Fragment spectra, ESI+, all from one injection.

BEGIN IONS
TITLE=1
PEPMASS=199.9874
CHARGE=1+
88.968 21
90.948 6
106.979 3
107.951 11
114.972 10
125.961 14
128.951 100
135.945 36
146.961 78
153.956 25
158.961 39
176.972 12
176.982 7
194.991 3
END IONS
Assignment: Likely inorganic or metal-containing ion. Confidence 0.80. Observed at 4.3 min.

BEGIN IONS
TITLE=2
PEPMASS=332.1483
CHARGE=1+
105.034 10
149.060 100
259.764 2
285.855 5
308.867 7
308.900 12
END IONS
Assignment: Ion formula probably C18H22NO5+. Confidence 0.86. Observed at 4.3 min.
Peak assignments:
- 149.060 = C9H9O2+
- 105.034 = C7H5O+

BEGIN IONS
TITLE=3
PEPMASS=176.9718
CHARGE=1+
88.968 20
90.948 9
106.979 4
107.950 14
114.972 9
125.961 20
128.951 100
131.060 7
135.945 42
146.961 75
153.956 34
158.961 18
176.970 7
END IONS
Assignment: Likely inorganic or metal-containing ion. Confidence 0.80. Observed at 4.3 min.

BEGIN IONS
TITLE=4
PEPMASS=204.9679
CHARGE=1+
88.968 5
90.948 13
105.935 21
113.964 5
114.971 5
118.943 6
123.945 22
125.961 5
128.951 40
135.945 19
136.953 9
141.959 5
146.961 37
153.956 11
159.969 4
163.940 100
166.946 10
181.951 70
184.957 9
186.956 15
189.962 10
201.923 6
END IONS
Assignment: Likely inorganic or metal-containing ion. Confidence 0.80. Observed at 4.4 min.

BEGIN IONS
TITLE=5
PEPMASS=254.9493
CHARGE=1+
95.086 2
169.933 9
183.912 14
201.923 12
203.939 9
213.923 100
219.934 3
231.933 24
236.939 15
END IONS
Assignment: Likely inorganic or metal-containing ion. Confidence 0.80. Observed at 4.4 min.

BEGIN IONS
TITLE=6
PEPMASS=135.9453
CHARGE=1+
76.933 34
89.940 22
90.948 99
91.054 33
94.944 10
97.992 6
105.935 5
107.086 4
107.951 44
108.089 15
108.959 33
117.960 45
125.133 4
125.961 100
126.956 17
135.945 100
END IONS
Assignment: Likely inorganic or metal-containing ion. Confidence 0.80. Observed at 4.5 min.

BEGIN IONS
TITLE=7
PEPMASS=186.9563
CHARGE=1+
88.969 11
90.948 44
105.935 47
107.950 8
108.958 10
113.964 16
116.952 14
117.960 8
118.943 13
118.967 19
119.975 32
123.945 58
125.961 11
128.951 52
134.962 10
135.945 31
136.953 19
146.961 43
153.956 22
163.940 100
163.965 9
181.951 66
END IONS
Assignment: Likely inorganic or metal-containing ion. Confidence 0.80. Observed at 4.5 min.

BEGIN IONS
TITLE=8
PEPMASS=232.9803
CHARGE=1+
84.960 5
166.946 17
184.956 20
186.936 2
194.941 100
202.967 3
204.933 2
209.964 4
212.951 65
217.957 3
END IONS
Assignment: Likely inorganic or metal-containing ion. Confidence 0.80. Observed at 4.5 min.

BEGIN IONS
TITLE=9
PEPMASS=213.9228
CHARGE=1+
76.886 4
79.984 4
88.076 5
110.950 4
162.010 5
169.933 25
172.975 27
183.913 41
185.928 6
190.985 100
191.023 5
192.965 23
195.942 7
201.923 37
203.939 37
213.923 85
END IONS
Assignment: Likely inorganic or metal-containing ion. Confidence 0.80. Observed at 4.5 min.

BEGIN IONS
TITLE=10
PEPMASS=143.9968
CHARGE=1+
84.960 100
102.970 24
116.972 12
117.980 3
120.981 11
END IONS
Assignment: Likely inorganic or metal-containing ion. Confidence 0.80. Observed at 4.5 min.

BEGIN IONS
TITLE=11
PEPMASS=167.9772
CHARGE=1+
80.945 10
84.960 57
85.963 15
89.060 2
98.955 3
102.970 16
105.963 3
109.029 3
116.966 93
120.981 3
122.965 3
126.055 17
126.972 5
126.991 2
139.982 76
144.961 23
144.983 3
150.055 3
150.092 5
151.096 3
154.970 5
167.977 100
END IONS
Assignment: Likely inorganic or metal-containing ion. Confidence 0.80. Observed at 4.6 min.

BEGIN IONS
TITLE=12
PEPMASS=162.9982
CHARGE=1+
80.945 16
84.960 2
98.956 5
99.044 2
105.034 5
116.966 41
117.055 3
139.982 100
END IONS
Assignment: Likely inorganic or metal-containing ion. Confidence 0.80. Observed at 4.6 min.

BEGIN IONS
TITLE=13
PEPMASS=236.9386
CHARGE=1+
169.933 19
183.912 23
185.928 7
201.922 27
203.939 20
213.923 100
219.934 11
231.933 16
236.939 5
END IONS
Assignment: Likely inorganic or metal-containing ion. Confidence 0.80. Observed at 4.6 min.

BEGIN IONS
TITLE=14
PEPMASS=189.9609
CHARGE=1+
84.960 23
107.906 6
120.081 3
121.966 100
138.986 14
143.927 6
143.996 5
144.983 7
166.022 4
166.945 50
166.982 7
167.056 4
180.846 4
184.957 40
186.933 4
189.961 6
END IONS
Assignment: Likely inorganic or metal-containing ion. Confidence 0.80. Observed at 4.6 min.

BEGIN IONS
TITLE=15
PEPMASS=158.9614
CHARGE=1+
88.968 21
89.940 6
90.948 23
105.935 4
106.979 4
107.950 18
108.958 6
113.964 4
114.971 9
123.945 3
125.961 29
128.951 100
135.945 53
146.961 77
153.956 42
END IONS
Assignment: Likely inorganic or metal-containing ion. Confidence 0.80. Observed at 4.6 min.

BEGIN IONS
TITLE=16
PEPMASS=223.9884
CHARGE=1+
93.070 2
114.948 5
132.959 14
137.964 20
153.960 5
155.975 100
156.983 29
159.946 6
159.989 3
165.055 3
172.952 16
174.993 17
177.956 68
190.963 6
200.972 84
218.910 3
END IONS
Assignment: Likely inorganic or metal-containing ion. Confidence 0.80. Observed at 4.6 min.

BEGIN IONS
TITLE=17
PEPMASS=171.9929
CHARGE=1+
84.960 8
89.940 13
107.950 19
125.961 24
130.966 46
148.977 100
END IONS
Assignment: Likely inorganic or metal-containing ion. Confidence 0.80. Observed at 4.6 min.

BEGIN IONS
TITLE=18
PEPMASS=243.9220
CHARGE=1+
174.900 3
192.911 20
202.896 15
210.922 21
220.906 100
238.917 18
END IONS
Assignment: Likely inorganic or metal-containing ion. Confidence 0.80. Observed at 4.6 min.

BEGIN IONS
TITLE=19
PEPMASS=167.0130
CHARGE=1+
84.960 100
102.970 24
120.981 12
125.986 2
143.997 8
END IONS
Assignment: Likely inorganic or metal-containing ion. Confidence 0.80. Observed at 4.6 min.

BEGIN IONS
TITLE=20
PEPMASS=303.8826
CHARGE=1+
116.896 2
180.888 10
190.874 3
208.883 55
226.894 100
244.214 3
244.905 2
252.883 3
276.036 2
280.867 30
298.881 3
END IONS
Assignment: Likely inorganic or metal-containing ion. Confidence 0.80. Observed at 4.7 min.

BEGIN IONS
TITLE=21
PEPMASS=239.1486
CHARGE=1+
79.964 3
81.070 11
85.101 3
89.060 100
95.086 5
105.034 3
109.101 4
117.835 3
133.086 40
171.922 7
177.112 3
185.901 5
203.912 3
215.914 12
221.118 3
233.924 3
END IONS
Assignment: Likely pentaethylene glycol, OCCOCCOCCOCCOCCO (C10H22O6, [M+H]+). Likely class: Organooxygen compounds. Confidence 0.76. Observed at 4.7 min.
Peak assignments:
- 133.086 = C6H13O3+ from *CCOCCOCCO
- 109.101 = C8H13+
- 95.086 = C7H11+
- 89.060 = C4H9O2+ from *CCOCCO
- 81.070 = C6H9+
Ranked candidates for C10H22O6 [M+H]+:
- 76% pentaethylene glycol, OCCOCCOCCOCCOCCO
- 24% none of these

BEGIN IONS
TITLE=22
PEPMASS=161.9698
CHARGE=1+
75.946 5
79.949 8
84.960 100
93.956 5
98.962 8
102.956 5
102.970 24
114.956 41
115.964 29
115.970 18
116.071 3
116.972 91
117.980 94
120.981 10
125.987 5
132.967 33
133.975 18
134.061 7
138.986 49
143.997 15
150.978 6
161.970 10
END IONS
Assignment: Likely inorganic or metal-containing ion. Confidence 0.80. Observed at 4.7 min.
